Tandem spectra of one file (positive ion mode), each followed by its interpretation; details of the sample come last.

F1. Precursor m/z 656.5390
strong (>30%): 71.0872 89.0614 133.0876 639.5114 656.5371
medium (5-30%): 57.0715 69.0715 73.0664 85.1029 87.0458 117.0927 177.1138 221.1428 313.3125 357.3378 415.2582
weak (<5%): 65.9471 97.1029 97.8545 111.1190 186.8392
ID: Precursor loses NH3 to 639.5114. [M+NH4]+ of C34H70O10; a weak lead is CCCCCCCCCCCCCCCCOCCOCCOCCOCCOCCOCCOCCOCCOCCO or something close to it. Retention time: 6.5 min.
Ranked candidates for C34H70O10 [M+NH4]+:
69% CCCCCCCCCCCCCCCCOCCOCCOCCOCCOCCOCCOCCOCCOCCO
31% something else

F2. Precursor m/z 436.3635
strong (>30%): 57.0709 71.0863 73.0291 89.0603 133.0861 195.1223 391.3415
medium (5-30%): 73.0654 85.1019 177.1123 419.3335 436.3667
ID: Precursor loses CH3NO to 391.3415. Ion C23H50NO6+, likely [M+NH4]+ of C23H46O6; structure open. Retention time: 6.3 min.
Ranked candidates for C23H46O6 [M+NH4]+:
21% CCCCCCCCCCCCCCOCCOCCOCCOCCOC=O (in silico)
79% something else

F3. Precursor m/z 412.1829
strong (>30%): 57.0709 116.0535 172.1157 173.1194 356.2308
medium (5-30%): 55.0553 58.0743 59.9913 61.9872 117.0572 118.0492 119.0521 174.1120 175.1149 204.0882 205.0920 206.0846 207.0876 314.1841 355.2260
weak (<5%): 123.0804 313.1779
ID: Fragments with one fitting formula: 118.0492 C4H8NO3+, 57.0709 C4H9+, 55.0553 C4H7+. Retention time: 6.4 min.

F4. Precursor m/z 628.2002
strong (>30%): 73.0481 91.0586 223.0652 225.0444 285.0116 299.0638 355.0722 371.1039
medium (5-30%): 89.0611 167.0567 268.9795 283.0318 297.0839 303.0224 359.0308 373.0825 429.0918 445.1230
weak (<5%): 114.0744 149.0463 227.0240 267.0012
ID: Reads as siloxane background ion. Retention time: 6.5 min.

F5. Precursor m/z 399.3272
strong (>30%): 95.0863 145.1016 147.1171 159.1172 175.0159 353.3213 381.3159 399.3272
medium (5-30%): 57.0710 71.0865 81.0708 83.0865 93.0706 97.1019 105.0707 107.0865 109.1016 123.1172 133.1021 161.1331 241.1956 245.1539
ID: Precursor loses H2O to 381.3159, CH2O2 to 353.3213. Composition C27H43O2+; not identified further. Retention time: 6.4 min.

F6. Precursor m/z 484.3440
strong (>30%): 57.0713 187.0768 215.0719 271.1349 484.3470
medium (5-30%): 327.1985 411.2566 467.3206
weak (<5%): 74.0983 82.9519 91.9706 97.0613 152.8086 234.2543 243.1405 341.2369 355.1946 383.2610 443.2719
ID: Precursor loses NH3 to 467.3206. Fragments with one fitting formula: 57.0713 C4H9+. Ranked ion formulas (unconfirmed): C30H46NO4+, score 0.76. Retention time: 6.5 min.

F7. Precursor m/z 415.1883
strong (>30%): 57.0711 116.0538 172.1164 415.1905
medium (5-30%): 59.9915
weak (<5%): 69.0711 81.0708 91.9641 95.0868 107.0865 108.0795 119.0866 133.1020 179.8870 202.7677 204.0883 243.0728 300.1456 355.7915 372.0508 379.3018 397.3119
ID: Ion C18H36N2NaOS3+, likely [M+Na]+ of C18H36N2OS3; structure open. This ion alone may not settle the call. Retention time: 6.2 min.

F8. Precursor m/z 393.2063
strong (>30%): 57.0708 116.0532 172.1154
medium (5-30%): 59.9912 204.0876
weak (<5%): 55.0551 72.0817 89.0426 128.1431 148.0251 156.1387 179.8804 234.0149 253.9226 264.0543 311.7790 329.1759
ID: Assigned ions: 172.1154 C9H18NS+, 116.0532 C5H10NS+. Ion C18H37N2OS3+, likely [M+H]+ of C18H36N2OS3; structure open. Retention time: 6.2 min.
Ranked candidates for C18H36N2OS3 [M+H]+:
16% CCCCN(CCCC)C(=O)SSC(=S)N(CCCC)CCCC (in silico)
3% CCCCN(CCCC)C(=S)S(=O)C(=S)N(CCCC)CCCC (in silico)
81% something else

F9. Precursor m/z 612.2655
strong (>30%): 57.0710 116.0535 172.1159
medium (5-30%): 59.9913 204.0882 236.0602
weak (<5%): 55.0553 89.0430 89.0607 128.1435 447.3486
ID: Fragments with one fitting formula: 57.0710 C4H9+. Ranked ion formulas (unconfirmed): C33H42NO8S+, score 0.09. Retention time: 6.4 min.

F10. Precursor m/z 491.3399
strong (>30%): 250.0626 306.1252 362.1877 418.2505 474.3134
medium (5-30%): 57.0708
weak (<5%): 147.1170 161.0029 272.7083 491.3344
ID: Precursor loses NH3 to 474.3134. Tentative composition C28H48N2O3P+. This ion alone may not settle the call. Retention time: 6.2 min.

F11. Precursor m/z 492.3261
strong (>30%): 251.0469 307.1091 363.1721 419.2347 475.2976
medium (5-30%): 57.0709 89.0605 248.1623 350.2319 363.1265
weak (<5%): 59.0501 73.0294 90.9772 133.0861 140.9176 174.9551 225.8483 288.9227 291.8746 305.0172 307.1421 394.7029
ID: [M+NH4]+ of C28H43O4P; best candidate, uncertain: bis(2,4-ditert-butylphenyl) hydrogen phosphate, CC(C)(C)c1ccc(OP(=O)(O)Oc2ccc(C(C)(C)C)cc2C(C)(C)C)c(C(C)(C)C)c1. Class: Organic phosphoric acids and derivatives. Retention time: 6.4 min.
Ranked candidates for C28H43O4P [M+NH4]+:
62% bis(2,4-ditert-butylphenyl) hydrogen phosphate, CC(C)(C)c1ccc(OP(=O)(O)Oc2ccc(C(C)(C)C)cc2C(C)(C)C)c(C(C)(C)C)c1
4% bis(2,6-ditert-butylphenyl) hydrogen phosphate, CC(C)(C)c1cccc(C(C)(C)C)c1OP(=O)(O)Oc1c(C(C)(C)C)cccc1C(C)(C)C
3% bis(3,5-ditert-butylphenyl) hydrogen phosphate, CC(C)(C)c1cc(OP(=O)(O)Oc2cc(C(C)(C)C)cc(C(C)(C)C)c2)cc(C(C)(C)C)c1
31% something else

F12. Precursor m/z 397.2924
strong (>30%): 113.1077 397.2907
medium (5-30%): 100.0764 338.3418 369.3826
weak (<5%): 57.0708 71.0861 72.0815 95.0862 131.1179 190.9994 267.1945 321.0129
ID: Tentative composition C21H42NaO5+. This ion alone may not settle the call. Retention time: 6.4 min.

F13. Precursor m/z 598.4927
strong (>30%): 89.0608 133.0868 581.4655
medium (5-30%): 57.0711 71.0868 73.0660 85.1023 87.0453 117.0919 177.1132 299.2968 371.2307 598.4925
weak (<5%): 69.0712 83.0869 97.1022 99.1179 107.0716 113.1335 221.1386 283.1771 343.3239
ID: Precursor loses NH3 to 581.4655. [M+NH4]+ of C31H64O9; a weak lead is CCCCCCCCCCCCCCCOCCOCCOCCOCCOCCOCCOCCOCCO or something close to it. Retention time: 6.2 min.
Ranked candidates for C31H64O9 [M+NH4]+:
64% CCCCCCCCCCCCCCCOCCOCCOCCOCCOCCOCCOCCOCCO
36% something else

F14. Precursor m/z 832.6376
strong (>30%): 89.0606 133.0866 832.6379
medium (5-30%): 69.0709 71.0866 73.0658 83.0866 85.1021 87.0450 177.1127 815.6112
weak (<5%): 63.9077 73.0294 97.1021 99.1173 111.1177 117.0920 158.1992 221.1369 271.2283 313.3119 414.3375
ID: Precursor loses NH3 to 815.6112. Main product ions: 133.0866 C6H13O3+, 89.0606 C4H9O2+, 71.0866 C5H11+. [M+NH4]+ of C42H86O14; a weak lead is CCCCCCCCCCCCCCCCOCCOCCOCCOCCOCCOCCOCCOCCOCCOCCOCCOCCOCCO or something close to it. Retention time: 6.5 min.
Ranked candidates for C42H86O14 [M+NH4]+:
56% CCCCCCCCCCCCCCCCOCCOCCOCCOCCOCCOCCOCCOCCOCCOCCOCCOCCOCCO
44% something else

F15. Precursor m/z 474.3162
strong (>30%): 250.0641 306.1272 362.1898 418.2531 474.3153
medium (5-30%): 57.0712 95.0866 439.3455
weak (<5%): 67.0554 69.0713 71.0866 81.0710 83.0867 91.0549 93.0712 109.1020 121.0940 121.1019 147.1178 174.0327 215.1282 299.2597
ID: Precursor loses C4H8 to 418.2531. Fragment formulas: 418.2531 C24H37NO3P+, 362.1898 C20H29NO3P+, 306.1272 C16H21NO3P+, 95.0866 C7H11+, 57.0712 C4H9+. Tentative composition C28H45NO3P+. Retention time: 6.2 min.
Ranked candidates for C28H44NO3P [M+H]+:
18% CC(C)(C)c1ccc(OP(N)(=O)Oc2ccc(C(C)(C)C)cc2C(C)(C)C)c(C(C)(C)C)c1 (in silico)
82% something else

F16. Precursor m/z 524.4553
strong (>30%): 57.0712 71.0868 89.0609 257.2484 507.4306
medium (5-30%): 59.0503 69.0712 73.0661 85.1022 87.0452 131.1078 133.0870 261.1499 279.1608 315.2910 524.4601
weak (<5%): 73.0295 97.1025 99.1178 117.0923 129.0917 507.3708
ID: Precursor loses NH3 to 507.4306. Ion C28H62NO7+, likely [M+NH4]+ of C28H58O7; structure open. Retention time: 6.2 min.
Ranked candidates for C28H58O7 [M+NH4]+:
16% CCCCCCCCCCCCOCC(C)OCC(C)OCC(C)OCC(C)OCCOCCO
84% something else

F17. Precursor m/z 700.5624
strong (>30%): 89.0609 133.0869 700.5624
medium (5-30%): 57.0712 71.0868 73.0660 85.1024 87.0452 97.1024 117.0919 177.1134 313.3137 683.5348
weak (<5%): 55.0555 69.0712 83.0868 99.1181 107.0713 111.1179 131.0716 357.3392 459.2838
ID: Precursor loses NH3 to 683.5348. Peaks explained: 683.5348 C36H75O11+, 133.0869 C6H13O3+, 89.0609 C4H9O2+, 85.1024 C6H13+, 71.0868 C5H11+, 57.0712 C4H9+. [M+NH4]+ of C36H74O11; a weak lead is CCCCCCCCCCCCCCCCOCCOCCOCCOCCOCCOCCOCCOCCOCCOCCO or something close to it. Retention time: 6.5 min.
Ranked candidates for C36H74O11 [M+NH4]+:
50% CCCCCCCCCCCCCCCCOCCOCCOCCOCCOCCOCCOCCOCCOCCOCCO
50% something else

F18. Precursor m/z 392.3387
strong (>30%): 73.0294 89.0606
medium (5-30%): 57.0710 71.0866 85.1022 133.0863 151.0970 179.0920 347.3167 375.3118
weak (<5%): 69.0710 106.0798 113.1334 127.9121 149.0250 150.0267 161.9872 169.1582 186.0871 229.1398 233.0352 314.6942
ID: Precursor loses NH3 to 375.3118, CH3NO to 347.3167. Ion C21H46NO5+, likely [M+NH4]+ of C21H42O5; structure open. Retention time: 6.4 min.
Ranked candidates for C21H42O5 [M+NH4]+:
17% CCCCCCCCCCCCCCOCCOCCOCCOC=O (in silico)
83% something else

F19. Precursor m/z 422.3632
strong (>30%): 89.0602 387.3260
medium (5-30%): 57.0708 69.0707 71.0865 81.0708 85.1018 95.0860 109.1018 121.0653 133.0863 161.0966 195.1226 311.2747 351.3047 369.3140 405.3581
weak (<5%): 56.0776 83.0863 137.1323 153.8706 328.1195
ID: Precursor loses H2O + NH3 to 387.3260. Tentative composition C26H48NO3+. Retention time: 6.3 min.

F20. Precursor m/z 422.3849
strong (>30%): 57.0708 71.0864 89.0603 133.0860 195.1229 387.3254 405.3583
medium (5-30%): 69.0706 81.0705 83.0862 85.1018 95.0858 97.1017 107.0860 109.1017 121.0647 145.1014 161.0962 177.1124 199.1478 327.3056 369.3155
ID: Precursor loses NH3 to 405.3583. Assigned ions: 405.3583 C23H49O5+, 195.1229 C8H19O5+. Tentative composition C23H52NO5+. Retention time: 6.3 min.
Ranked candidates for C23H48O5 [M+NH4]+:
38% 2-[2-[2-(2-pentadecoxyethoxy)ethoxy]ethoxy]ethanol, CCCCCCCCCCCCCCCOCCOCCOCCOCCO
62% something else

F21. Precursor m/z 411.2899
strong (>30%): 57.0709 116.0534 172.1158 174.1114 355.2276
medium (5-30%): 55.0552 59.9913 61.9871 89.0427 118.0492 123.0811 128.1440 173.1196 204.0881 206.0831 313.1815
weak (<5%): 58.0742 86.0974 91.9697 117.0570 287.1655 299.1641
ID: Precursor loses C4H8 to 355.2276. Fragments with one fitting formula: 128.1440 C8H18N+, 118.0492 C4H8NO3+, 57.0709 C4H9+, 55.0552 C4H7+. Ranked ion formulas (unconfirmed): C19H43N2O5S+, score 0.13. Retention time: 6.4 min.

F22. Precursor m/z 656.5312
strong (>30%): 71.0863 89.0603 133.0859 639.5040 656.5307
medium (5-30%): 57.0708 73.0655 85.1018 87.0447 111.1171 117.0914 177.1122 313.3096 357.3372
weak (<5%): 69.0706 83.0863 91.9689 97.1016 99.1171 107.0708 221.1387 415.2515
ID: Precursor loses NH3 to 639.5040. [M+NH4]+ of C34H70O10; a weak lead is CCCCCCCCCCCCCCCCOCCOCCOCCOCCOCCOCCOCCOCCOCCO or something close to it. Class: Organooxygen compounds. Retention time: 6.5 min.
Ranked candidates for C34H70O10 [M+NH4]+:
64% CCCCCCCCCCCCCCCCOCCOCCOCCOCCOCCOCCOCCOCCOCCO
36% something else

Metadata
Instrument: LTQ Orbitrap
Preparation in this study: Pure compounds in plates analysed by LC-MS/MS on an LTQ Orbitrap.
Study design: A library of pure natural compounds isolated from plants by a pharmaceutical company was analysed by LC-MS/MS to build reference spectra. Each run is a different standard; there is no experimental comparison.
Method: LTQ Orbitrap, LC-MS/MS
Run type: standard
Material: pure plant-derived natural compounds
Title: MSMS-Chooser-[PF076-STDS-01]
